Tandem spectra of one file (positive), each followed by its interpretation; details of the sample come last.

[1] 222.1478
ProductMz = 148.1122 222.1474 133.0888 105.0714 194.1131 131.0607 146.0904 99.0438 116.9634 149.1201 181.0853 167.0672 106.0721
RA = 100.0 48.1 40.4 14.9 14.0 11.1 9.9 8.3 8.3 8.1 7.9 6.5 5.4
ion = [C10H14N+] [C13H20NO2+ (precursor)] - - - - - [C5H7O2+] - - - - -
Identity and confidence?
Tentative composition C13H20NO2+. Confidence 0.61. RT 164 s.

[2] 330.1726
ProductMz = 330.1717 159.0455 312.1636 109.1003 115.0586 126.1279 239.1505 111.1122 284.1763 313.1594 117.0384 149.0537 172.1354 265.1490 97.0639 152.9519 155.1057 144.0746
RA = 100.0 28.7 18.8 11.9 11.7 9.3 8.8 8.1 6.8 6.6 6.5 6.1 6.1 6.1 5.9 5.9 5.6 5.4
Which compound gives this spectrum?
Low-mass fragments fit 126.1279 C8H16N+, 109.1003 C8H13+. RT 166 s.

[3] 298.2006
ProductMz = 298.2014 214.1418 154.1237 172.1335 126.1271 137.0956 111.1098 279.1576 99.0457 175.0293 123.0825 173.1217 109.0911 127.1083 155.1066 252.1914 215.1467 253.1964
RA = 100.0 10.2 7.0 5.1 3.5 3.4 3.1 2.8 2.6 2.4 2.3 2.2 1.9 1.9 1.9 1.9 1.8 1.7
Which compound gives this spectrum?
Tentative composition C16H28NO4+. RT 171 s.

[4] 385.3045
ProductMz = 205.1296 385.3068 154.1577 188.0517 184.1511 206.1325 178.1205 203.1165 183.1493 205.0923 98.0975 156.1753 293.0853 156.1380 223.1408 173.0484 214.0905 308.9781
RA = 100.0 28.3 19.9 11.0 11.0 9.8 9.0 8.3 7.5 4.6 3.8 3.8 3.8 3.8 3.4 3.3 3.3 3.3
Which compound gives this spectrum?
Low-mass fragments fit 154.1577 C10H20N+. Tentative formulas, best first: C21H41N2O4+, score 0.29. RT 174 s.

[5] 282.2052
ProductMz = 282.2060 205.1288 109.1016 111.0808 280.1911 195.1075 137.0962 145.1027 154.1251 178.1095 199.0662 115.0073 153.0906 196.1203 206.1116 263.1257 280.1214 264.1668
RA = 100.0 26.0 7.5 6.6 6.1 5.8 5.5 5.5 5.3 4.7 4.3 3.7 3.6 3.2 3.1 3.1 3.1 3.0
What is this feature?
Low-mass fragments fit 137.0962 C9H13O+, 111.0808 C7H11O+, 109.1016 C8H13+. RT 176 s.

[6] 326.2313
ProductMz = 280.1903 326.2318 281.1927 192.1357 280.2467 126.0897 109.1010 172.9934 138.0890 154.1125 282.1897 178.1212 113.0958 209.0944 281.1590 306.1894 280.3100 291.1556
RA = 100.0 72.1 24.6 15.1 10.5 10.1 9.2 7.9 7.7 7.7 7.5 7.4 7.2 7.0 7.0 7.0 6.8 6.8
ion = [C16H26NO3+] [C18H32NO4+ (precursor)] - - - - [C8H13+] - - - - [C11H16NO+] [C7H13O+] - - - - -
Identity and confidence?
Ion C18H32NO4+, likely [M+H]+ of C18H31NO4; structure open. Confidence 0.81. RT 178 s.

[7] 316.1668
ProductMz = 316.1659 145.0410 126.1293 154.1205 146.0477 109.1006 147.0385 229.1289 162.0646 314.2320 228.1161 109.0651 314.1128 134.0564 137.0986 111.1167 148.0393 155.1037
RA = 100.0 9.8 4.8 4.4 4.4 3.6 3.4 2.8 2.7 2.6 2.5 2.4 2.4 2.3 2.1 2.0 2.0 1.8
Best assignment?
Low-mass fragments fit 111.1167 C8H15+, 109.1006 C8H13+, 109.0651 C7H9O+. RT 179 s.

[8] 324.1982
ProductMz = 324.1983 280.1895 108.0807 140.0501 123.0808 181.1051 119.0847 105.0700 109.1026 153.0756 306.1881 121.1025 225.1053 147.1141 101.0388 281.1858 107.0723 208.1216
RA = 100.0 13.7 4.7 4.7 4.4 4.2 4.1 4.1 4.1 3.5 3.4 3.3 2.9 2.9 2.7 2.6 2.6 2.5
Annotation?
Precursor loses H2O to 306.1881. Low-mass fragments fit 123.0808 C8H11O+, 119.0847 C9H11+, 108.0807 C7H10N+, 105.0700 C8H9+, 101.0388 C8H5+. RT 180 s.

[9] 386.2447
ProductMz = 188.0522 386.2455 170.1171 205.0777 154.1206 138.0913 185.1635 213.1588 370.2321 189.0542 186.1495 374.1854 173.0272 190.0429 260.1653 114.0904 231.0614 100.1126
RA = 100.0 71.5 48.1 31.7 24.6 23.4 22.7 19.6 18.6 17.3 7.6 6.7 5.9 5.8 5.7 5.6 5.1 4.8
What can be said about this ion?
Low-mass fragments fit 170.1171 C9H16NO2+, 138.0913 C8H12NO+. RT 182 s.

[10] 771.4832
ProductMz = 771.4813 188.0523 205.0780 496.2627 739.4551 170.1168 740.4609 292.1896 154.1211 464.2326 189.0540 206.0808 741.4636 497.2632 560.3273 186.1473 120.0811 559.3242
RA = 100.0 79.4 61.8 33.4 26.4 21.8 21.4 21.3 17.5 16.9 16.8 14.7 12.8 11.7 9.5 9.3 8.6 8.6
ion = [C41H67N6O6S+ (precursor)] [C11H10NS+] [C11H13N2S+] [C28H38N3O3S+] [C40H63N6O5S+] [C9H16NO2+] [C40H64N6O5S+•] [C17H26NO3+] - - - - - - [C29H46N5O4S+] - [C8H10N+] -
What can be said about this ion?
Ion C41H67N6O6S+, likely [M+H]+ of C41H66N6O6S; structure open. Class: Peptidomimetics. Confidence 0.97. RT 182 s.
Chance of each structure for C41H66N6O6S [M+H]+: CCC(C)C(C(CC(=O)N1CCCC1C(OC)C(C)C(=O)NC(Cc1ccccc1)c1nccs1)OC)N(C)C(=O)C(NC(=O)C(NC)C(C)C)C(C)C: 30%; CCC(C)C(C(CC(=O)N1CCCC1C(OC)C(C)C(=O)NC(Cc1ccccc1)c1nccs1)OC)N(C)C(=O)C(NC(=O)C(C)(C)CNC)C(C)C: 4%; something else: 66%

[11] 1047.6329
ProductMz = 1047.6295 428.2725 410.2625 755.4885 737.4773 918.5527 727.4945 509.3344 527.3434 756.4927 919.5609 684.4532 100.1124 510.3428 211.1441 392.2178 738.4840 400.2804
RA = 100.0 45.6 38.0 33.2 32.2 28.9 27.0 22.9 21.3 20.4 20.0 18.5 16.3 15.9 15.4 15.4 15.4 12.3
ion = [C56H91N2O16+ (precursor)] - - - - [C50H80NO14+] - [C31H45N2O4+] - - - - [C6H14N+] [C28H48NO7+] [C11H19N2O2+] [C22H32O6+•] - -
What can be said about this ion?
Likely Temsirolimus, COC1CC2CCC(C)C(O)(O2)C(=O)C(=O)N2CCCCC2C(=O)OC(C(C)CC2CCC(OC(=O)C(C)(CO)CO)C(OC)C2)CC(=O)C(C)C=C(C)C(O)C(OC)C(=O)C(C)CC(C)C=CC=CC=C1C or a close isomer (C56H87NO16, [M+NH4]+). Confidence 0.89. RT 182 s.
Chance of each structure for C56H87NO16 [M+NH4]+: Temsirolimus, COC1CC2CCC(C)C(O)(O2)C(=O)C(=O)N2CCCCC2C(=O)OC(C(C)CC2CCC(OC(=O)C(C)(CO)CO)C(OC)C2)CC(=O)C(C)C=C(C)C(O)C(OC)C(=O)C(C)CC(C)C=CC=CC=C1C: 43%; COC1CC(CC(C)C2CC(=O)C(C)C=C(C)C(O)C(CO)C(=O)C(C)CC(C)C=CC=CC=C(C)C(CO)CC3CCC(C)C(O)(O3)C(=O)C(=O)N3CCCCC3C(=O)O2)CCC1OC(=O)C(C)(CO)CO: 8%; COC1CC2CCC(C)C(O)(O2)C(=O)C(=O)N2CCCCC2C(=O)OC(C(C)CC2CCC(OC(=O)C(C)(CO)CO)C(OC)C2)CC(=O)C(C)=CC(C)C(O)C(CO)C(=O)C(C)CC(C)C=CC=CC=C1C: 7%; COC1CC(CC(C)C2CC(=O)C(C)C=C(C)C(O)C(OC)C(=O)C(C)CC(C)C=CC=CC=C(C)C(CO)CC3CCC(C)C(O)(O3)C(=O)C(=O)N3CCCCC3C(=O)O2)CCC1OC(=O)C(C)(CO)CO: 6%; something else: 36%

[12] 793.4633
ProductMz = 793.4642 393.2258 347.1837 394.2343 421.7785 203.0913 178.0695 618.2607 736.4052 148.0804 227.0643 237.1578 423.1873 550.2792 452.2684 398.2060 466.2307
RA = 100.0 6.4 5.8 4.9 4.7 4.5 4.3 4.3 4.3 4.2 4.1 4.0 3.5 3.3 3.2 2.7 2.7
ion = [C41H66N6NaO6S+ (precursor)] - - - - - - - [C38H59N5NaO6S+] - - - - [C28H41N5NaO3S+] - - -
Identity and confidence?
[M+Na]+ of C41H66N6O6S; a weak lead is CCC(C)C(C(CC(=O)N1CCCC1C(OC)C(C)C(=O)NC(Cc1ccccc1)c1nccs1)OC)N(C)C(=O)C(NC(=O)CN(C)C(C)C)C(C)C or something close to it. Class: Peptidomimetics. Another ion of the same compound would help confirm this. Confidence 0.51. RT 182 s.

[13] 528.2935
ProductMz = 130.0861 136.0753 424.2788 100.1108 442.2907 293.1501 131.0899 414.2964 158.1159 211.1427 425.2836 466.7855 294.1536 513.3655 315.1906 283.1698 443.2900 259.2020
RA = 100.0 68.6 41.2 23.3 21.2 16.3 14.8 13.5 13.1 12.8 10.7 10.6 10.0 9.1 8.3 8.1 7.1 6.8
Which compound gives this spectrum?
Precursor loses C3H2O3 to 442.2907. Low-mass fragments fit 136.0753 C8H10NO+, 130.0861 C6H12NO2+. Often a marker: 136.0753 (tyrosine immonium); isomers are possible. RT 186 s.

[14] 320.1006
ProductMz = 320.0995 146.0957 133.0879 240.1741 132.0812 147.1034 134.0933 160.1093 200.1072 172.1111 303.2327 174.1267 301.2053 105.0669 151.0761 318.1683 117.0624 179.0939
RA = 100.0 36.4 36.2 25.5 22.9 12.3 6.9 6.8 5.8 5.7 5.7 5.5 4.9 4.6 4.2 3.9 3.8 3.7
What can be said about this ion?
Low-mass fragments fit 172.1111 C12H14N+, 146.0957 C10H12N+, 132.0812 C9H10N+. RT 186 s.

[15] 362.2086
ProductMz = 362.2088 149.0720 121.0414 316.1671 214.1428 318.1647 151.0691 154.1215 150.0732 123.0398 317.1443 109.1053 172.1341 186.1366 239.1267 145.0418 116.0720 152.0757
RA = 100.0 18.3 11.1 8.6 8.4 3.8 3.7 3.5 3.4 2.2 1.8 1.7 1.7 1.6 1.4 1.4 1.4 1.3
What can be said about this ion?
Precursor loses C2H6O to 316.1671. Tentative formulas, best first: C17H33NO5P+, score 0.49. RT 187 s.

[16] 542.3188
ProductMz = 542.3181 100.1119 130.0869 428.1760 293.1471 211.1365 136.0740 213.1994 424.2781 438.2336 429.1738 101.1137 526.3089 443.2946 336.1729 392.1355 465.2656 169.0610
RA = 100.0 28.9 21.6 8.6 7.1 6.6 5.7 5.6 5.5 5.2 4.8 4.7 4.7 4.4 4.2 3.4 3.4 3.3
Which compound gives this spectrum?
Low-mass fragments fit 100.1119 C6H14N+. RT 188 s.

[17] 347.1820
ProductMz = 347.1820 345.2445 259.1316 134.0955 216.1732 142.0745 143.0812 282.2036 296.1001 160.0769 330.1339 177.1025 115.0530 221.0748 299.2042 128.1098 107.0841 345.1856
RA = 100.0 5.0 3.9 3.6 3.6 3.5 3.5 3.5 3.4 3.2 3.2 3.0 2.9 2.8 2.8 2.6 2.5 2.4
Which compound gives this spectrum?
Tentative composition C18H28NaO5+. Another ion of the same compound would help confirm this. RT 189 s.

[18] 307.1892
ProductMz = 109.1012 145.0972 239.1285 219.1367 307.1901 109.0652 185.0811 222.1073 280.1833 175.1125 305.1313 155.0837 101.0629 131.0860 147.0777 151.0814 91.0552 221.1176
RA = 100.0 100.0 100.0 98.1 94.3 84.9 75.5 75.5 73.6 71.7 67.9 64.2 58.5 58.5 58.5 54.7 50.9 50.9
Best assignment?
Tentative composition C18H27O4+. RT 189 s.

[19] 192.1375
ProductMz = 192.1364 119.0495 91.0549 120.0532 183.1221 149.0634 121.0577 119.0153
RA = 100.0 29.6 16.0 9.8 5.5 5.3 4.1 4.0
ion = [C12H18NO+ (precursor)] [C8H7O+] [C7H7+] - - - - -
Which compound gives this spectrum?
Tentative composition C12H18NO+. The call may need more than this one scan. Confidence 0.80. RT 190 s.

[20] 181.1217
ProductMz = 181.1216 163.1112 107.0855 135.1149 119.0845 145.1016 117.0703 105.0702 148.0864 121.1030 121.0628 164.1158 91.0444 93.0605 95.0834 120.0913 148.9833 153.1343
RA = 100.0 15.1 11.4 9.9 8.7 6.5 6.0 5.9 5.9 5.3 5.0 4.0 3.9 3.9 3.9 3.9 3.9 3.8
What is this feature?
Ion C11H17O2+, likely [M+H]+ of C11H16O2; structure open. RT 190 s.

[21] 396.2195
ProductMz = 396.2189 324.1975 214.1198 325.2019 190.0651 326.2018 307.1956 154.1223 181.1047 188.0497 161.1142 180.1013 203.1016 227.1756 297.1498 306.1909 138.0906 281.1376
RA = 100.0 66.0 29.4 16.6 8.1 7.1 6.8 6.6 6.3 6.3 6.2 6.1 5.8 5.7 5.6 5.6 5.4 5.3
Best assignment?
Low-mass fragments fit 154.1223 C9H16NO+. RT 192 s.

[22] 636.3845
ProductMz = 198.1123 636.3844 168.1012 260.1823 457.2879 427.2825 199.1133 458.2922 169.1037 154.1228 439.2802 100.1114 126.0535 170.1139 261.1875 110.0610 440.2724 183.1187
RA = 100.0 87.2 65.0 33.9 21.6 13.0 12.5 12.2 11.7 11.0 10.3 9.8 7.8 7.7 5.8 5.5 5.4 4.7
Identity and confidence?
Low-mass fragments fit 154.1228 C9H16NO+, 100.1114 C6H14N+. RT 193 s.

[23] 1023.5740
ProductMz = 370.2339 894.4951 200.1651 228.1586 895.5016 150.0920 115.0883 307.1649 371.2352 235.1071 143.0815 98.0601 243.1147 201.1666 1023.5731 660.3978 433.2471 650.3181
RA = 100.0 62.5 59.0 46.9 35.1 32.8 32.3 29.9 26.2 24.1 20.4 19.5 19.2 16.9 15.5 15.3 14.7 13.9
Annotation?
Low-mass fragments fit 98.0601 C5H8NO+. RT 194 s.

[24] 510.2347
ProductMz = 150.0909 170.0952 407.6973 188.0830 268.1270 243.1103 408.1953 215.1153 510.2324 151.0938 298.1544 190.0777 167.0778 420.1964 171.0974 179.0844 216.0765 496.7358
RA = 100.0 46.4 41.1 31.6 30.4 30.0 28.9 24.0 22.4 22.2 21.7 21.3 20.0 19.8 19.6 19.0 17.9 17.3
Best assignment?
Low-mass fragments fit 170.0952 C12H12N+, 150.0909 C9H12NO+. RT 199 s.

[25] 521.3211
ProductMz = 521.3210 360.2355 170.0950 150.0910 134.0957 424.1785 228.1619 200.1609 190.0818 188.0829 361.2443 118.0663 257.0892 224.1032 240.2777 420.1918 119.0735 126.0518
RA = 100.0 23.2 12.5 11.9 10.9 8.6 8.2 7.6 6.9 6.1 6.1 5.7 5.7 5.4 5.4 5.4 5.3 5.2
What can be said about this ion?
Low-mass fragments fit 170.0950 C12H12N+, 150.0910 C9H12NO+, 134.0957 C9H12N+. RT 200 s.

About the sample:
Sample origin: Alcyonacea (coral)
Mass spectrometer: maXis 4G
Preparation in this study: Extracts analysed on a maXis 4G Q-TOF mass spectrometer.
Study design: Extracts of coral samples and some cyanobacterial collections were profiled by LC-MS/MS for a GNPS molecular networking survey.
This injection: method: maXis 4G, LC-MS/MS; material: coral extract
Dataset: SIO coral
